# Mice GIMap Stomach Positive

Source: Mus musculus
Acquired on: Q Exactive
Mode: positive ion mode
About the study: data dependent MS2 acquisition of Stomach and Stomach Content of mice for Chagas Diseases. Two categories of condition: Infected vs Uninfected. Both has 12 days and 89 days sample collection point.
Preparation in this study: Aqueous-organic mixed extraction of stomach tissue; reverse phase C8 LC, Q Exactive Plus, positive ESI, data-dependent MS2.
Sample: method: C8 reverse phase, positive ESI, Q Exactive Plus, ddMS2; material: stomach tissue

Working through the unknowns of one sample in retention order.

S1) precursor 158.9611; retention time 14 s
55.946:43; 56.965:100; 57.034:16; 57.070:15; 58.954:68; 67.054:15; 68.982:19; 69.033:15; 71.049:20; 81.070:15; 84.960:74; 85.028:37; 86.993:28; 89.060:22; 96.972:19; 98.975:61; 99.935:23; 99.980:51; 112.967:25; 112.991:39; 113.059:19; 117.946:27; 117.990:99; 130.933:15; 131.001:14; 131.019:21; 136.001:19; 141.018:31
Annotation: Reads as inorganic or metal-containing ion. This scan alone may not settle the call.

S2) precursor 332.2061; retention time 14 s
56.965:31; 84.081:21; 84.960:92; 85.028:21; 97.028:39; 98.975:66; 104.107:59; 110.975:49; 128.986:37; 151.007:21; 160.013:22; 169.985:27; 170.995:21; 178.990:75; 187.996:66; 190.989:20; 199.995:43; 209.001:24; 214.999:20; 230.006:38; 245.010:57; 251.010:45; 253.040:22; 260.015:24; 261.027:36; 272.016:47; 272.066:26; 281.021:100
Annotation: Likely calcium adduct ion: CaC11H33N4O3Na+.

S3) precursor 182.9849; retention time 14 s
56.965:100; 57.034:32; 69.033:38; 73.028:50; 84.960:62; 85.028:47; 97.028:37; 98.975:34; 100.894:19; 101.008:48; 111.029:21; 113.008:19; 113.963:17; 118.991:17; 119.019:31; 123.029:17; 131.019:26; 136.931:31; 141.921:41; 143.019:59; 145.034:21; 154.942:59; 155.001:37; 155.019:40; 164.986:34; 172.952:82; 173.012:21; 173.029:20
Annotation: Reads as inorganic or metal-containing ion. This scan alone may not settle the call.
